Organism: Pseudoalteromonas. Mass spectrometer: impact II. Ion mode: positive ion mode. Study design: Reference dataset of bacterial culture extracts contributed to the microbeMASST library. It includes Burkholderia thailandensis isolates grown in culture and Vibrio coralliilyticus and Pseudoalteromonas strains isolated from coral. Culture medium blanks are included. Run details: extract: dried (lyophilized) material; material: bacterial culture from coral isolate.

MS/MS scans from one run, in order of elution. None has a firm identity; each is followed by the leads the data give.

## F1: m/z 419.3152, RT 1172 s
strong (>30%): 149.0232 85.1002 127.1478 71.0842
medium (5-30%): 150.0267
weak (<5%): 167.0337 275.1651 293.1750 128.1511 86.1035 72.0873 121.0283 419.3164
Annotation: [M+H]+ of C26H42O4; probably Diisononyl phthalate, CC(C)CCCCCCOC(=O)c1ccccc1C(=O)OCCCCCCC(C)C or a near isomer. Class: Benzene and substituted derivatives.
Possible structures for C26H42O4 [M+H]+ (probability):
75% Diisononyl phthalate, CC(C)CCCCCCOC(=O)c1ccccc1C(=O)OCCCCCCC(C)C
8% Bis(3,5,5-trimethylhexyl) phthalate, CC(CCOC(=O)c1ccccc1C(=O)OCCC(C)CC(C)(C)C)CC(C)(C)C
17% none of these
Assigned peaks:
85.1002: C6H13+
127.1478: C9H19+
149.0232: C8H5O3+
167.0337: C8H7O4+
419.3164: precursor

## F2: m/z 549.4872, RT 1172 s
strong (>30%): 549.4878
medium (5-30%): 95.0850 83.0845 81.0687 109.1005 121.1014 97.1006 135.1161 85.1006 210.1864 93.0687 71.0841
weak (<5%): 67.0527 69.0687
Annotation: Ion formula probably C35H65O4+.
Assigned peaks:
69.0687: C5H9+
81.0687: C6H9+
83.0845: C6H11+
85.1006: C6H13+
93.0687: C7H9+
95.0850: C7H11+
97.1006: C7H13+
109.1005: C8H13+
135.1161: C10H15+
549.4878: precursor

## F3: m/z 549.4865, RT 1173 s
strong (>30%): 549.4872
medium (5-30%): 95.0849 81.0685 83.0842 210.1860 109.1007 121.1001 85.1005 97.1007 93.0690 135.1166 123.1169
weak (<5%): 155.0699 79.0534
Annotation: Ion formula probably C35H65O4+.
Assigned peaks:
79.0534: C6H7+
81.0685: C6H9+
83.0842: C6H11+
85.1005: C6H13+
93.0690: C7H9+
95.0849: C7H11+
97.1007: C7H13+
109.1007: C8H13+
123.1169: C9H15+
135.1166: C10H15+
155.0699: C8H11O3+
549.4872: precursor

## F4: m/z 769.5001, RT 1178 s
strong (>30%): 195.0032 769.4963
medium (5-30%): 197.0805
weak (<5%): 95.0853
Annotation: Ion formula probably C40H75NaO10P+. A better scan would help confirm this.

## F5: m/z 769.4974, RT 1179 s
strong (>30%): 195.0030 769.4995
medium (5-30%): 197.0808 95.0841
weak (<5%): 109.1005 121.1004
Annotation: Ion formula probably C40H75NaO10P+.
Assigned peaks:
95.0841: C7H11+
109.1005: C8H13+
195.0030: C3H9NaO6P+
197.0808: C10H13O4+
769.4995: precursor

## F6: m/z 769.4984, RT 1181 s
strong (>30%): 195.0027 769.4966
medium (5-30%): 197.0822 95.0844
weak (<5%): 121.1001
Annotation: C40H75NaO10P+; most likely C40H75O10P as [M+Na]+. No structure assigned.
Assigned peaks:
95.0844: C7H11+
195.0027: C3H9NaO6P+
769.4966: precursor

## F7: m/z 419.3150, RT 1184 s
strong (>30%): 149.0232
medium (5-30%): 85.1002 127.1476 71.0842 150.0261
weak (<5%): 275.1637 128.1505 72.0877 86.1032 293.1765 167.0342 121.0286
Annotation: [M+H]+ of C26H42O4; probably Diisononyl phthalate, CC(C)CCCCCCOC(=O)c1ccccc1C(=O)OCCCCCCC(C)C or a near isomer. Class: Benzene and substituted derivatives.
Possible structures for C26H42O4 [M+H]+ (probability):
75% Diisononyl phthalate, CC(C)CCCCCCOC(=O)c1ccccc1C(=O)OCCCCCCC(C)C
8% Bis(3,5,5-trimethylhexyl) phthalate, CC(CCOC(=O)c1ccccc1C(=O)OCCC(C)CC(C)(C)C)CC(C)(C)C
17% none of these
Assigned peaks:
71.0842: C5H11+
85.1002: C6H13+
127.1476: C9H19+
149.0232: C8H5O3+

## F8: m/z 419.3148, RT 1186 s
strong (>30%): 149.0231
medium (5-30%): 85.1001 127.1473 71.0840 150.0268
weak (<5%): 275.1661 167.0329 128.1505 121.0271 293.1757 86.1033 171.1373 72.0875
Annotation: [M+H]+ of C26H42O4; probably Diisononyl phthalate, CC(C)CCCCCCOC(=O)c1ccccc1C(=O)OCCCCCCC(C)C or a near isomer. Class: Benzene and substituted derivatives.
Possible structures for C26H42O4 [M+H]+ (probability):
75% Diisononyl phthalate, CC(C)CCCCCCOC(=O)c1ccccc1C(=O)OCCCCCCC(C)C
8% Bis(3,5,5-trimethylhexyl) phthalate, CC(CCOC(=O)c1ccccc1C(=O)OCCC(C)CC(C)(C)C)CC(C)(C)C
17% none of these
Assigned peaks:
85.1001: C6H13+
127.1473: C9H19+
149.0231: C8H5O3+

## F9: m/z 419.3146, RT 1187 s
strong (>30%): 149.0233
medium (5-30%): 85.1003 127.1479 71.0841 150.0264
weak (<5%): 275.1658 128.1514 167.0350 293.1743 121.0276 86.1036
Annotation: [M+H]+ of C26H42O4; probably Diisononyl phthalate, CC(C)CCCCCCOC(=O)c1ccccc1C(=O)OCCCCCCC(C)C or a near isomer. Class: Benzene and substituted derivatives.
Possible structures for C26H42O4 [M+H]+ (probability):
75% Diisononyl phthalate, CC(C)CCCCCCOC(=O)c1ccccc1C(=O)OCCCCCCC(C)C
8% Bis(3,5,5-trimethylhexyl) phthalate, CC(CCOC(=O)c1ccccc1C(=O)OCCC(C)CC(C)(C)C)CC(C)(C)C
17% none of these
Assigned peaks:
85.1003: C6H13+
127.1479: C9H19+
149.0233: C8H5O3+

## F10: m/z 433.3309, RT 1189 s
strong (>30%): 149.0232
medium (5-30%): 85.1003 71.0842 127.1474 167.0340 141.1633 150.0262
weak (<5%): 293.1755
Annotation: C27H45O4+; most likely C27H44O4 as [M+H]+. No structure assigned.
Possible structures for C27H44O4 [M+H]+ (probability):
30% 2-O-decyl 1-O-nonyl benzene-1,2-dicarboxylate, CCCCCCCCCCOC(=O)c1ccccc1C(=O)OCCCCCCCCC
3% CC(C)CCCCCCCOC(=O)c1ccccc1C(=O)OCCCCCCC(C)C
3% CC(CCCOC(=O)c1ccccc1C(=O)OCCC(C)CC(C)(C)C)CC(C)(C)C (in silico)
64% none of these
Assigned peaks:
85.1003: C6H13+
127.1474: C9H19+
141.1633: C10H21+
149.0232: C8H5O3+
167.0340: C8H7O4+

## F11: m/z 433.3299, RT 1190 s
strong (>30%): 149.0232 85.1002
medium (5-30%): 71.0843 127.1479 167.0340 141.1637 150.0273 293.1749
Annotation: C27H45O4+; most likely C27H44O4 as [M+H]+. No structure assigned.
Possible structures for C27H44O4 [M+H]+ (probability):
30% 2-O-decyl 1-O-nonyl benzene-1,2-dicarboxylate, CCCCCCCCCCOC(=O)c1ccccc1C(=O)OCCCCCCCCC
3% CC(C)CCCCCCCOC(=O)c1ccccc1C(=O)OCCCCCCC(C)C
3% CC(CCCOC(=O)c1ccccc1C(=O)OCCC(C)CC(C)(C)C)CC(C)(C)C (in silico)
64% none of these
Assigned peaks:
71.0843: C5H11+
85.1002: C6H13+
127.1479: C9H19+
141.1637: C10H21+
149.0232: C8H5O3+
167.0340: C8H7O4+
293.1749: C17H25O4+ (loss of C10H20)

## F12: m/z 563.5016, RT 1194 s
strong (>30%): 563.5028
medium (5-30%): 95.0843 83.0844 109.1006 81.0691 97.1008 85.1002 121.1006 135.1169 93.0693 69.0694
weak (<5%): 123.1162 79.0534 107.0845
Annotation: Ion formula probably C36H67O4+.
Assigned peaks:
69.0694: C5H9+
79.0534: C6H7+
81.0691: C6H9+
83.0844: C6H11+
85.1002: C6H13+
93.0693: C7H9+
95.0843: C7H11+
97.1008: C7H13+
107.0845: C8H11+
109.1006: C8H13+
123.1162: C9H15+
135.1169: C10H15+
563.5028: precursor

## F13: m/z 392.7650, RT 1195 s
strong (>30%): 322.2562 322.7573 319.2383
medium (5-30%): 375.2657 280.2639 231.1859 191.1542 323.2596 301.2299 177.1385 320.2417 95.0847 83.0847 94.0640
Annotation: Low-mass fragments fit 95.0847 C7H11+, 94.0640 C6H8N+, 83.0847 C6H11+.

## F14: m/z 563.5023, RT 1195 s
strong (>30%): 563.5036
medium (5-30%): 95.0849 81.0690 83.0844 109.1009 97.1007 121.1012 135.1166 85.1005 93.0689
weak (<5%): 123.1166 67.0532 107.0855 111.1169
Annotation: Ion formula probably C36H67O4+.
Assigned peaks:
67.0532: C5H7+
81.0690: C6H9+
83.0844: C6H11+
85.1005: C6H13+
93.0689: C7H9+
95.0849: C7H11+
97.1007: C7H13+
107.0855: C8H11+
109.1009: C8H13+
111.1169: C8H15+
123.1166: C9H15+
135.1166: C10H15+
563.5036: precursor

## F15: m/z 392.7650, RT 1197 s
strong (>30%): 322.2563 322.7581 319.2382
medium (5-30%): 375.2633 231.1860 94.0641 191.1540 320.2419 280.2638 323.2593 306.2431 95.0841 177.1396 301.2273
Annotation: Low-mass fragments fit 94.0641 C6H8N+.

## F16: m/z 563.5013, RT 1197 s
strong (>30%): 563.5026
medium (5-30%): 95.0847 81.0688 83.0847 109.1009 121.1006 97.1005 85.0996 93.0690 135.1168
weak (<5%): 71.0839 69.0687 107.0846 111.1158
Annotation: Tentative formulas, best first: C36H67O4+ 0.83. Under C36H67O4+: main product ions: 135.1168 C10H15+, 111.1158 C8H15+, 109.1009 C8H13+, 107.0846 C8H11+, 97.1005 C7H13+, 95.0847 C7H11+, 93.0690 C7H9+, 83.0847 C6H11+, 81.0688 C6H9+, 69.0687 C5H9+.

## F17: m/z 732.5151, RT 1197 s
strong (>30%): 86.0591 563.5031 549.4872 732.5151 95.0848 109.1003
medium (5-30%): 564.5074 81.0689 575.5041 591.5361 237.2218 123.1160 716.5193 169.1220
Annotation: Ion formula probably C39H75NO9P+.
Assigned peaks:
81.0689: C6H9+
86.0591: C4H8NO+
95.0848: C7H11+
109.1003: C8H13+
123.1160: C9H15+
169.1220: C10H17O2+
549.4872: C35H65O4+ (loss of C4H10NO5P)
563.5031: C36H67O4+ (loss of C3H8NO5P)
732.5151: precursor

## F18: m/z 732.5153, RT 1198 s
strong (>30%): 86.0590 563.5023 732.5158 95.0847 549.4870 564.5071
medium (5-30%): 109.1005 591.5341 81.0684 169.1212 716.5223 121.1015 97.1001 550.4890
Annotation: Ion formula probably C39H75NO9P+.
Assigned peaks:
86.0590: C4H8NO+
95.0847: C7H11+
97.1001: C7H13+
109.1005: C8H13+
169.1212: C10H17O2+
549.4870: C35H65O4+ (loss of C4H10NO5P)
563.5023: C36H67O4+ (loss of C3H8NO5P)
591.5341: C38H71O4+ (loss of CH4NO5P)
732.5158: precursor

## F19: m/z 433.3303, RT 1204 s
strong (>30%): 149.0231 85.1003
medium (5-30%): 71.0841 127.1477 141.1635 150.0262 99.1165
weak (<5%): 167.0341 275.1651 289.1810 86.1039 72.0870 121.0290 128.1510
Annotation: C27H45O4+; most likely C27H44O4 as [M+H]+. No structure assigned.
Possible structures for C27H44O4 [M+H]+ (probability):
30% 2-O-decyl 1-O-nonyl benzene-1,2-dicarboxylate, CCCCCCCCCCOC(=O)c1ccccc1C(=O)OCCCCCCCCC
3% CC(C)CCCCCCCOC(=O)c1ccccc1C(=O)OCCCCCCC(C)C
3% CC(CCCOC(=O)c1ccccc1C(=O)OCCC(C)CC(C)(C)C)CC(C)(C)C (in silico)
64% none of these
Assigned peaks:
85.1003: C6H13+
99.1165: C7H15+
127.1477: C9H19+
141.1635: C10H21+
149.0231: C8H5O3+

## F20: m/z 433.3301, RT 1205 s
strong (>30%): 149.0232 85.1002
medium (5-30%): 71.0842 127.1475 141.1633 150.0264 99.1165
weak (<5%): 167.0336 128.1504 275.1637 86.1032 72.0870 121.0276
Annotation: C27H45O4+; most likely C27H44O4 as [M+H]+. No structure assigned. Class: Benzene and substituted derivatives.
Possible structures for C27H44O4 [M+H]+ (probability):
30% 2-O-decyl 1-O-nonyl benzene-1,2-dicarboxylate, CCCCCCCCCCOC(=O)c1ccccc1C(=O)OCCCCCCCCC
3% CC(C)CCCCCCCOC(=O)c1ccccc1C(=O)OCCCCCCC(C)C
3% CC(CCCOC(=O)c1ccccc1C(=O)OCCC(C)CC(C)(C)C)CC(C)(C)C (in silico)
64% none of these
Assigned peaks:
85.1002: C6H13+
99.1165: C7H15+
127.1475: C9H19+
141.1633: C10H21+
149.0232: C8H5O3+

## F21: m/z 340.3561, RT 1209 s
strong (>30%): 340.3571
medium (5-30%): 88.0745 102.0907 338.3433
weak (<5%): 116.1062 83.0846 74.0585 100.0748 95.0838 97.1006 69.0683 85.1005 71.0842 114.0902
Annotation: [M+H]+ of C22H45NO; a weak lead is Docosanamide, CCCCCCCCCCCCCCCCCCCCCC(N)=O or something close to it. Class: Fatty Acyls.
Possible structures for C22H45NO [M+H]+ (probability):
69% Docosanamide, CCCCCCCCCCCCCCCCCCCCCC(N)=O
31% none of these
Assigned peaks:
83.0846: C6H11+
85.1005: C6H13+
88.0745: C4H10NO+
97.1006: C7H13+
100.0748: C5H10NO+
102.0907: C5H12NO+
114.0902: C6H12NO+
116.1062: C6H14NO+
340.3571: precursor

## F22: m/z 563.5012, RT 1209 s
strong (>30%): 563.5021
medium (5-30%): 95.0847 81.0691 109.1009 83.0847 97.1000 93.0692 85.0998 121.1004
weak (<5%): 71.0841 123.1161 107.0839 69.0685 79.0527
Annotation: Ion formula probably C36H67O4+.
Assigned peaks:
81.0691: C6H9+
83.0847: C6H11+
85.0998: C6H13+
93.0692: C7H9+
95.0847: C7H11+
97.1000: C7H13+
109.1009: C8H13+
123.1161: C9H15+
563.5021: precursor

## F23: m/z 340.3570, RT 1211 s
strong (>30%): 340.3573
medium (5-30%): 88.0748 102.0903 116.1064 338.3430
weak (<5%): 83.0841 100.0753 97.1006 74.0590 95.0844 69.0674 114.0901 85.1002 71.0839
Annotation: [M+H]+ of C22H45NO; a weak lead is Docosanamide, CCCCCCCCCCCCCCCCCCCCCC(N)=O or something close to it. Class: Fatty Acyls.
Possible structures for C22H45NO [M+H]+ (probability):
69% Docosanamide, CCCCCCCCCCCCCCCCCCCCCC(N)=O
31% none of these
Assigned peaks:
74.0590: C3H8NO+
85.1002: C6H13+
88.0748: C4H10NO+
95.0844: C7H11+
97.1006: C7H13+
100.0753: C5H10NO+
102.0903: C5H12NO+
114.0901: C6H12NO+
116.1064: C6H14NO+
340.3573: precursor

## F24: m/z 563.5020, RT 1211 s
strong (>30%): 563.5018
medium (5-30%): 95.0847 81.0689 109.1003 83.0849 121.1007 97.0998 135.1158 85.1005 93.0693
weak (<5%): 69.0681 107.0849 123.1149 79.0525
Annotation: Ion formula probably C36H67O4+.
Assigned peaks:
81.0689: C6H9+
83.0849: C6H11+
85.1005: C6H13+
93.0693: C7H9+
95.0847: C7H11+
97.0998: C7H13+
107.0849: C8H11+
109.1003: C8H13+
135.1158: C10H15+
563.5018: precursor

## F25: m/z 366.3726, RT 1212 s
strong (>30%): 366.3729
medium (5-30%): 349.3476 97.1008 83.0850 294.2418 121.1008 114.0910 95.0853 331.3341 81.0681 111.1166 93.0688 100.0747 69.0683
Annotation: The ion is C24H48NO+. Class: Fatty Acyls.
Assigned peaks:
83.0850: C6H11+
93.0688: C7H9+
95.0853: C7H11+
97.1008: C7H13+
100.0747: C5H10NO+
111.1166: C8H15+
114.0910: C6H12NO+
331.3341: C24H43+ (loss of H2O + NH3)
366.3729: precursor

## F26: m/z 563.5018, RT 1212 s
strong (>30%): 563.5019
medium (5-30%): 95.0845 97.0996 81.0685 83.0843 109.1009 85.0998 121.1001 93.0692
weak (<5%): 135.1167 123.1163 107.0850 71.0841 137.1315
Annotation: C36H67O4+; most likely C36H68O5 as [M+H-H2O]+. No structure assigned.
Assigned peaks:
81.0685: C6H9+
83.0843: C6H11+
85.0998: C6H13+
93.0692: C7H9+
95.0845: C7H11+
107.0850: C8H11+
109.1009: C8H13+
123.1163: C9H15+
135.1167: C10H15+
137.1315: C10H17+
563.5019: precursor

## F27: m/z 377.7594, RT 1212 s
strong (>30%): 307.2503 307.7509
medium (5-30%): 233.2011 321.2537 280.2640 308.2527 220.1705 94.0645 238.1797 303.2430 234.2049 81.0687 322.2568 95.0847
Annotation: Low-mass fragments fit 95.0847 C7H11+, 94.0645 C6H8N+, 81.0687 C6H9+.

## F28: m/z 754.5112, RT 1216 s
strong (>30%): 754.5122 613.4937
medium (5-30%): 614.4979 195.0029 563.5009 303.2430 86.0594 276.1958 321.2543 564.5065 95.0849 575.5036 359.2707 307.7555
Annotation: Low-mass fragments fit 95.0849 C7H11+, 86.0594 C4H8NO+.

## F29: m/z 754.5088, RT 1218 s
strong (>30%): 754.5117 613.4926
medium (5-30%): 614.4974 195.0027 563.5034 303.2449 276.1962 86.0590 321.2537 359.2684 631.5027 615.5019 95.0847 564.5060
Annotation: Low-mass fragments fit 95.0847 C7H11+, 86.0590 C4H8NO+.
